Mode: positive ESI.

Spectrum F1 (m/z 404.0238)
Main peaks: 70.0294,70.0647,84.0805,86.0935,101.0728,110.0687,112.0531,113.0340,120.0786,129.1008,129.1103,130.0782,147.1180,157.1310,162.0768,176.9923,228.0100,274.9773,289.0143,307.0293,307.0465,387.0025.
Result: Tentative composition C9H16N3O11P2+. The spectrum may be mixed. Retention time: 7.8 min.

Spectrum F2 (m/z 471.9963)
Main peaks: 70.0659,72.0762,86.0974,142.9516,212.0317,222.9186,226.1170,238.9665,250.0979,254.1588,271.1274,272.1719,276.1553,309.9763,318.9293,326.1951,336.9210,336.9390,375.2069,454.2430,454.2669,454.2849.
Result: By mass alone: 86.0974 C5H12N+, 70.0659 C4H8N+. Retention time: 7.8 min.

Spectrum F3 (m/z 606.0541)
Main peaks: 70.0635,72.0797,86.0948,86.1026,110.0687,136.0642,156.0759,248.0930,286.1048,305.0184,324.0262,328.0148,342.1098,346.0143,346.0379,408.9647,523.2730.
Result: By mass alone: 86.0948 C5H12N+, 72.0797 C4H10N+. The spectrum may be mixed. Retention time: 7.8 min.

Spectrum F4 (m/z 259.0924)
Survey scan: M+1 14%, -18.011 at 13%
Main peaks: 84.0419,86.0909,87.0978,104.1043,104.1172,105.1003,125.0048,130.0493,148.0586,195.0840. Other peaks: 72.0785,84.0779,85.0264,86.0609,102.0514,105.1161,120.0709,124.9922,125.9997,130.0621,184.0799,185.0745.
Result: The ion is C10H15N2O6+. Another ion of the same compound would help confirm this. Much of the strong signal is not assigned to this ion. Retention time: 7.8 min.

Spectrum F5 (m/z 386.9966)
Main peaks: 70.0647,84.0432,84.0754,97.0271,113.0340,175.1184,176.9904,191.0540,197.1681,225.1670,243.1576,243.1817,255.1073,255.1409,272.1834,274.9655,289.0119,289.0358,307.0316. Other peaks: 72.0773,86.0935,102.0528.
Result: By mass alone: 70.0647 C4H8N+. The spectrum may be mixed. Retention time: 7.8 min.

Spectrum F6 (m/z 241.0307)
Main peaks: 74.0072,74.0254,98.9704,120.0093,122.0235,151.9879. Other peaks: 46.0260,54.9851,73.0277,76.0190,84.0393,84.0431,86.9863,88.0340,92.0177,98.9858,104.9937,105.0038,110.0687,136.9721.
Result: Tentative composition C6H13N2O4S2+. The call may need more than this one scan. Retention time: 7.8 min.

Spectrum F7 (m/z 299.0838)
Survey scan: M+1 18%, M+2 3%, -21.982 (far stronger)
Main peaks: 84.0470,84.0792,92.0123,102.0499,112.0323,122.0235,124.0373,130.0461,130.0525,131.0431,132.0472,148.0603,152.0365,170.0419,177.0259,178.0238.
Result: The ion is C10H16N2NaO7+. Likely class: Carboxylic acids and derivatives. Another ion of the same compound would help confirm this. (p = 0.98). Retention time: 7.8 min.
Fragment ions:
177.0259 = C6H6N2NaO3+
170.0419 = C5H9NNaO4+
148.0603 = C5H10NO4+
131.0431 = C2H8N2NaO3+
130.0461 = C3H9NNaO3+
124.0373 = C4H7NNaO2+
122.0235 = C6H4NO2+
84.0792 = C5H10N+

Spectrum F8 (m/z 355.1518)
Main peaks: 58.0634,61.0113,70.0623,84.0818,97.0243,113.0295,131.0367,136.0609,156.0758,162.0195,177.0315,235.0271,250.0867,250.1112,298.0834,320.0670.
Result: Tentative composition C14H23N6O3S+. (p = 0.57) The spectrum may be mixed. Retention time: 7.8 min.
Candidates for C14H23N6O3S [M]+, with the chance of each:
S-Adenosylmethioninamine, C[S+](CCCN)CC1OC(n2cnc3c(N)ncnc32)C(O)C1O 0.32
something else 0.68
Fragment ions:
250.1112 = C11H16N5S+
177.0315 = C5H9N2O3S+
156.0758 = C6H10N3O2+
136.0609 = C5H6N5+
84.0818 = C5H10N+
61.0113 = C2H5S+

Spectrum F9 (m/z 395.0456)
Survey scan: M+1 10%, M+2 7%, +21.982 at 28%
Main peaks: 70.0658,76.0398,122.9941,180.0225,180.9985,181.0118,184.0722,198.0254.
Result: The ion at 198.0254 would be the monomer if this is a proton-bound dimer. By mass alone: 76.0398 C2H6NO2+, 70.0658 C4H8N+. Retention time: 7.8 min.

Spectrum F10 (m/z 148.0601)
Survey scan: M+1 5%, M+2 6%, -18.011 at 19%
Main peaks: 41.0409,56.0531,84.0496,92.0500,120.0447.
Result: Tentative composition C5H10NO4+. Much of the strong signal is not assigned to this ion. Retention time: 7.8 min.

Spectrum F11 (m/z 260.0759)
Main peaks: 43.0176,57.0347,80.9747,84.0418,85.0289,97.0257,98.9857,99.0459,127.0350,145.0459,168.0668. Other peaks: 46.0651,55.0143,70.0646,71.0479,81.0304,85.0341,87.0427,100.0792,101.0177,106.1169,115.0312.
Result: The ion is C10H14NO7+. Another ion of the same compound would help confirm this. Much of the strong signal is not assigned to this ion. Retention time: 7.8 min.

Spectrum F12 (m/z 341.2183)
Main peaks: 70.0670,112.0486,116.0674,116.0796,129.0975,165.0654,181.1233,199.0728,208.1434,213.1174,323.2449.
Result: Tentative composition C16H29N4O4+. A better scan would help confirm this. Retention time: 7.8 min.

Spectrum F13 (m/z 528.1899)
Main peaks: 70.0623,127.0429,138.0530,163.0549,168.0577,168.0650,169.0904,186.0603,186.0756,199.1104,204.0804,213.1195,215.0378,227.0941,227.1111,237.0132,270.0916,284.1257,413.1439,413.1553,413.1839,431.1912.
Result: The ion is C20H34NO15+. A better scan would help confirm this. (p = 0.95) The spectrum may be mixed. Retention time: 7.9 min.
Fragment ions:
413.1439 = C19H25O10+
284.1257 = C17H18NO3+
270.0916 = C19H12NO+
227.1111 = C8H19O7+
215.0378 = C5H11O9+
204.0804 = C15H10N+
199.1104 = C14H15O+
186.0756 = C8H12NO4+
186.0603 = C4H12NO7+
168.0650 = C8H10NO3+
163.0549 = C13H7+

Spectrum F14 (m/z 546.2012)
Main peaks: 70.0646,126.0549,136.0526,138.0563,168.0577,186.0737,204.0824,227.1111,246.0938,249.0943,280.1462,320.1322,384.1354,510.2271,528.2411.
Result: Tentative composition C20H36NO16+. The spectrum may be mixed. Retention time: 7.9 min.

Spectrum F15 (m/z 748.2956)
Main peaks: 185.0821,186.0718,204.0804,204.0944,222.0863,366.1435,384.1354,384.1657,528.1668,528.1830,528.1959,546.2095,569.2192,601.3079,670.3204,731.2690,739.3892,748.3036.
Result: Tentative composition C28H50N3O20+. Likely class: Organooxygen compounds. (p = 0.76). Retention time: 7.9 min.
Fragment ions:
748.3036 = C28H50N3O20+ precursor
731.2690 = C28H47N2O20+ (loss of NH3)
601.3079 = C26H49O15+
546.2095 = C19H36N3O15+
528.1959 = C20H34NO15+
528.1830 = C15H34N3O17+
528.1668 = C18H30N3O15+
384.1657 = C18H26NO8+
366.1435 = C20H20N3O4+
222.0863 = C10H12N3O3+
204.0804 = C15H10N+
186.0718 = C3H12N3O6+
185.0821 = C9H13O4+

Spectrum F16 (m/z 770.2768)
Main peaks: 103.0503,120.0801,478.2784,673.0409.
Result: Tentative composition C28H49N3NaO20+. Another ion of the same compound would help confirm this. (p = 0.75) The spectrum may be mixed. Retention time: 7.9 min.
Fragment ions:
120.0801 = C8H10N+

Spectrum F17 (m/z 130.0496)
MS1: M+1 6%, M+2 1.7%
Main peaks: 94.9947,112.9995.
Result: Tentative composition C5H8NO3+. Another ion of the same compound would help confirm this. Much of the strong signal is not assigned to this ion. Retention time: 7.9 min.

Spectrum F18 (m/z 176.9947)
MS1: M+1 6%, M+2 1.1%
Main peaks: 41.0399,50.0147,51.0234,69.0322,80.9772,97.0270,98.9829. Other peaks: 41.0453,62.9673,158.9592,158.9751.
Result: C5H6O5P+; most likely C5H5O5P as [M+H]+. No structure assigned. Retention time: 7.9 min.

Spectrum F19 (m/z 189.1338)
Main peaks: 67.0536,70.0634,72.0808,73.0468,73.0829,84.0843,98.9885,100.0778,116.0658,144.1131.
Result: Tentative composition C7H17N4O2+. A better scan would help confirm this. Much of the strong signal is not assigned to this ion. The spectrum may be mixed. Retention time: 7.9 min.

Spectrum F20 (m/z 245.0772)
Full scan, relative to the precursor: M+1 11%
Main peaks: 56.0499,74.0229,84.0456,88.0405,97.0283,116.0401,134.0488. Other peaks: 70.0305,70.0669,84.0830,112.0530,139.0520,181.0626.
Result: Tentative composition C9H13N2O6+. (p = 0.65). Retention time: 7.9 min.
Candidates, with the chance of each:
PyroGlu-Asp, O=C(O)CC(NC(=O)C1CCC(=O)N1)C(=O)O as [M+H]+ 0.17
Glutamylaspartate, NC(CCC(=O)NC(CC(=O)O)C(=O)O)C(=O)O as [M+H-H2O]+ 0.04
something else 0.79
Fragment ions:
97.0283 = C5H5O2+
88.0405 = C3H6NO2+
84.0456 = C4H6NO+
74.0229 = C2H4NO2+
56.0499 = C3H6N+

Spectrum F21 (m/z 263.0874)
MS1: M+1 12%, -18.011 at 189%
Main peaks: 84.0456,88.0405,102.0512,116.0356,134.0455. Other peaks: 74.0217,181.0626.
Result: Tentatively NC(CCC(=O)O)C(=O)NC(CC(=O)O)C(=O)O or a related isomer (C9H14N2O7, [M+H]+). Likely class: Carboxylic acids and derivatives. (p = 0.68). Retention time: 7.9 min.
Candidates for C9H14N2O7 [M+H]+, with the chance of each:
NC(CCC(=O)O)C(=O)NC(CC(=O)O)C(=O)O 0.68
Glutamylaspartate, NC(CCC(=O)NC(CC(=O)O)C(=O)O)C(=O)O 0.07
something else 0.25
Fragment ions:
134.0455 = C4H8NO4+
88.0405 = C3H6NO2+
84.0456 = C4H6NO+

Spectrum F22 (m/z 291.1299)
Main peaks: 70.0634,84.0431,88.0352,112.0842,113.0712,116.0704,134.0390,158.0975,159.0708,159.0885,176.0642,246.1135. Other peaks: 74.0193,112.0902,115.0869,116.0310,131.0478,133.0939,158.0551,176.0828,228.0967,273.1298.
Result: Tentative composition C10H19N4O6+. A better scan would help confirm this. Retention time: 7.9 min.

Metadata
Organism: Homo sapiens
Acquired on: ABI Sciex 6600 TripleTOF
Run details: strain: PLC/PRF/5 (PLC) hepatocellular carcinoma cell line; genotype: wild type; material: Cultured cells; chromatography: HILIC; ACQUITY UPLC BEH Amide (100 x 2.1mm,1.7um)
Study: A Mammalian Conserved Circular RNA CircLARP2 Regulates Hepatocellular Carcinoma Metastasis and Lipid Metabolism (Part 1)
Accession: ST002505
